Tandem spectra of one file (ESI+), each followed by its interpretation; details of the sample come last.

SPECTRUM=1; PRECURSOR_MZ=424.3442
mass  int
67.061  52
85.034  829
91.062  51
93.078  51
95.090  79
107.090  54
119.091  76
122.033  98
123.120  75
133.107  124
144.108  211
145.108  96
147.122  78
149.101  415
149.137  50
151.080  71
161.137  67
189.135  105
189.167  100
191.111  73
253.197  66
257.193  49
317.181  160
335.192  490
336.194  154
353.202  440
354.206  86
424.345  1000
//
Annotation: Best ion formula, uncertain: C25H46NO4+. Much of the strong signal is not assigned to this ion. RT 6.6 min.

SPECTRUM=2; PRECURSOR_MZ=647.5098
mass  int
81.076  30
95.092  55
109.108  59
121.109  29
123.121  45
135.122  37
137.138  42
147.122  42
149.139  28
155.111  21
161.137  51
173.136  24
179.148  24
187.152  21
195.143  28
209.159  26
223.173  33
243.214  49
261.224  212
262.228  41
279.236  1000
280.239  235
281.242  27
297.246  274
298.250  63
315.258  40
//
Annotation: Best ion formula, uncertain: C36H71O9+. RT 6.3 min.
Assigned peaks: 243.214: C18H27+; 261.224: C18H29O+; 279.236: C18H31O2+; 297.246: C18H33O3+

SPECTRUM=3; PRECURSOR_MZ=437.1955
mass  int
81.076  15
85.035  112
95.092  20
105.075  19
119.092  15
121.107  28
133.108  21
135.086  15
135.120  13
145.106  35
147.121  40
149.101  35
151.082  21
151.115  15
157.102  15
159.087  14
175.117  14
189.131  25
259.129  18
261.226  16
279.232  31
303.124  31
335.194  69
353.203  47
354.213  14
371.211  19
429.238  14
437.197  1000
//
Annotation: Best ion formula, uncertain: C24H30NaO6+. Another ion of the same compound would help confirm this. RT 6.0 min.

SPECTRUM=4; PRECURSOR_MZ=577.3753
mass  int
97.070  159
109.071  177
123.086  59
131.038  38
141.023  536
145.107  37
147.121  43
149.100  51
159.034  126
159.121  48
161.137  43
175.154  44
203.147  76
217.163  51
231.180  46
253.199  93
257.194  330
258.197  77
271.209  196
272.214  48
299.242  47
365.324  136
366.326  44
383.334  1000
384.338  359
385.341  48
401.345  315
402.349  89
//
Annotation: C33H53O8+; most likely C33H52O8 as [M+H]+. No structure assigned. Class: Steroids and steroid derivatives. RT 6.5 min.
Assigned peaks: 253.199: C19H25+; 257.194: C18H25O+; 271.209: C19H27O+; 365.324: C27H41+; 383.334: C27H43O+; 401.345: C27H45O2+

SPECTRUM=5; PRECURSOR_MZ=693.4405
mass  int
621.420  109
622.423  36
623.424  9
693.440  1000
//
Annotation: C33H66NaO13+; most likely C33H66O13 as [M+Na]+. No structure assigned. Another ion of the same compound would help confirm this. RT 6.0 min.

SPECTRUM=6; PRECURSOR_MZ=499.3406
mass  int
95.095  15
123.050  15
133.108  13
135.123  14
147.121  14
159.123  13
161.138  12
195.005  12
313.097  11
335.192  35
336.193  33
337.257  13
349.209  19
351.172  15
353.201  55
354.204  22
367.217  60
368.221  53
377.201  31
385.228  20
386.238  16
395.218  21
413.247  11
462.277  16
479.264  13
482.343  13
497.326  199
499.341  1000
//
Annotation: Best ion formula, uncertain: C29H48NaO5+. This scan alone may not settle the call. RT 5.9 min.

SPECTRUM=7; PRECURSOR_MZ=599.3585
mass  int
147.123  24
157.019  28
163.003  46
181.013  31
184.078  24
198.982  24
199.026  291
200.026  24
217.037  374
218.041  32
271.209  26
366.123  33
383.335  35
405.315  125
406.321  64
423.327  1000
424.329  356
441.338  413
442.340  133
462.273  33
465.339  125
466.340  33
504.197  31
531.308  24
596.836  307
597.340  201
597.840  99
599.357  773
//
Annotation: C33H52NaO8+; most likely C33H52O8 as [M+Na]+. No structure assigned. Class: Steroids and steroid derivatives. Another ion of the same compound would help confirm this. RT 6.5 min.
Assigned peaks: 199.026: C8H7O6+; 217.037: C8H9O7+; 423.327: C27H44NaO2+; 599.357: precursor

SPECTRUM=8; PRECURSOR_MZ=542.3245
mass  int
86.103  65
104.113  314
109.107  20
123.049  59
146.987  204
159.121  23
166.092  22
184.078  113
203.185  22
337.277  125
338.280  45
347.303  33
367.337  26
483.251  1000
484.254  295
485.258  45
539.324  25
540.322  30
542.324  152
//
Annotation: C26H50NNaO7P+; most likely C26H50NO7P as [M+Na]+. No structure assigned. Class: Glycerophospholipids. RT 6.4 min.
Assigned peaks: 184.078: C12H10NO+; 337.277: C21H37O3+; 483.251: C23H41NaO7P+ (loss of C3H9N); 542.324: precursor

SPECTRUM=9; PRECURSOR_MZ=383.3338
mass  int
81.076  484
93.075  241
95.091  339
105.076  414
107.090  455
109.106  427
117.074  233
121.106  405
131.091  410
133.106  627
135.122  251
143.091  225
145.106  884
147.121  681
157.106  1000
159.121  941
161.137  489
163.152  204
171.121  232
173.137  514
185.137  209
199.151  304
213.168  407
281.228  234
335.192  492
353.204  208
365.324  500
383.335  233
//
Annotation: The ion is C27H43O+. Much of the strong signal is not assigned to this ion. RT 6.6 min.

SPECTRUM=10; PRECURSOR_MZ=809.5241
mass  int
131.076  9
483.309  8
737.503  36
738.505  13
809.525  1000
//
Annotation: Best ion formula, uncertain: C39H78NaO15+. Another ion of the same compound would help confirm this. RT 6.6 min.

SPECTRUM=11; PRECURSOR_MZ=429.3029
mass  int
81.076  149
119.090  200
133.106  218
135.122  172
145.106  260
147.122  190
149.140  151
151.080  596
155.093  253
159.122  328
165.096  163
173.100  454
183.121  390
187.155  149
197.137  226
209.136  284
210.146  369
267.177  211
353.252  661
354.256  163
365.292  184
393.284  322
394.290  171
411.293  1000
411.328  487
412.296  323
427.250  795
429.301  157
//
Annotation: Best ion formula, uncertain: C27H41O4+. Much of the strong signal is not assigned to this ion. RT 6.5 min.

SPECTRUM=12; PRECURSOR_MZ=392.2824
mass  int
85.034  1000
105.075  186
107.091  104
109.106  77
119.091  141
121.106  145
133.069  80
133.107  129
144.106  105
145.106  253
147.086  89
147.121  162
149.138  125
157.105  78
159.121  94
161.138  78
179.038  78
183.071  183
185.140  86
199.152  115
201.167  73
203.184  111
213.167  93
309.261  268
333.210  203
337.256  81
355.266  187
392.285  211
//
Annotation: Best ion formula, uncertain: C23H38NO4+. This scan alone may not settle the call. Much of the strong signal is not assigned to this ion. RT 6.0 min.

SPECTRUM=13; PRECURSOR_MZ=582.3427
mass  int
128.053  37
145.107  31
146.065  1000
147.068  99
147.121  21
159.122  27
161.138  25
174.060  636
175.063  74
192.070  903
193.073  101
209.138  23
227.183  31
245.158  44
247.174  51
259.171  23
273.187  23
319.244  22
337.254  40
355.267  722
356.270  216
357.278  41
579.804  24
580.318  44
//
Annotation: The ion is C34H48NO7+. This scan alone may not settle the call. RT 6.3 min.

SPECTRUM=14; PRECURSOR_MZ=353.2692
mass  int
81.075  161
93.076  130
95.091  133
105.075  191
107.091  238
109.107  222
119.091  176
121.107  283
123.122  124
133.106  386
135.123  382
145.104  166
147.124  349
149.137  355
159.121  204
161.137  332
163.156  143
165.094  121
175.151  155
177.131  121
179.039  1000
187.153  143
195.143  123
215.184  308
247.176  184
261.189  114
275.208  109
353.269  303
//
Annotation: Best ion formula, uncertain: C21H37O4+. This scan alone may not settle the call. Much of the strong signal is not assigned to this ion. RT 6.4 min.

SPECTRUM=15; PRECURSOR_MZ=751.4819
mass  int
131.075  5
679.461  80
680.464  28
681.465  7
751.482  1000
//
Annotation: Best ion formula, uncertain: C36H72NaO14+. Another ion of the same compound would help confirm this. RT 6.3 min.

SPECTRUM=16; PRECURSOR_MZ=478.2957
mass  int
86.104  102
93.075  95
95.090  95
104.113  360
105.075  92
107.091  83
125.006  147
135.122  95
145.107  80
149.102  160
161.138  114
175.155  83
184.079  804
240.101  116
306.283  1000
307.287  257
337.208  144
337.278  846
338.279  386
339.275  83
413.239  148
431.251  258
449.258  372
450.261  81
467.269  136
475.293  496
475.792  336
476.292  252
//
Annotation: The ion is C23H45NO7P+. This scan alone may not settle the call. RT 6.4 min.

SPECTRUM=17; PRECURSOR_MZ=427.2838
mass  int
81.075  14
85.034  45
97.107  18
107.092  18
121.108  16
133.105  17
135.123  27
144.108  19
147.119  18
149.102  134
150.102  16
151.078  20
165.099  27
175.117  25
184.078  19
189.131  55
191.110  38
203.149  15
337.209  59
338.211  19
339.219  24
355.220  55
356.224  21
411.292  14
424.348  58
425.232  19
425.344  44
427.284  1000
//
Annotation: Best ion formula, uncertain: C25H40NaO4+. Another ion of the same compound would help confirm this. RT 6.7 min.

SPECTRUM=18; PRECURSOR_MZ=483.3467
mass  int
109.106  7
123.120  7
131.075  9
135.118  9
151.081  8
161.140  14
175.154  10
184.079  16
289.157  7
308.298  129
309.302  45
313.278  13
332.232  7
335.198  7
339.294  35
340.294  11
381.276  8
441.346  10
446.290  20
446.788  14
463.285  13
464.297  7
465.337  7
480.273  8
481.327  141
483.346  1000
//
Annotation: Low-mass fragments fit 161.140 C6H17N4O+, 135.118 C10H15+. RT 6.6 min.

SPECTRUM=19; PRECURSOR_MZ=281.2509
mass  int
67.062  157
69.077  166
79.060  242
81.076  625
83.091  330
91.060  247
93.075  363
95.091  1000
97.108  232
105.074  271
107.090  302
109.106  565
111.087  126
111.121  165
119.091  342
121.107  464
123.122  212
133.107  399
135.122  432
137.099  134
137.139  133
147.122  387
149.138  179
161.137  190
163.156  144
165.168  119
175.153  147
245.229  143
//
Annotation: Losses from the precursor: 2 H2O to 245.229. RT 6.7 min.

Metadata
Species: Mus musculus
MS platform: impact
Preparation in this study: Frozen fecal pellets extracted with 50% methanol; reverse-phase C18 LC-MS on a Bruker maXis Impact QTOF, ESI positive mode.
Latitude and longitude as deposited: 32.84 N, 117.26 W
Time: day 17 post-infection
Material: feces
Method: LC-MS C18 positive ESI, maXis Impact
Health: healthy
Treatment: uninfected control
Extract: 50% methanol
Infection phase: post
Repository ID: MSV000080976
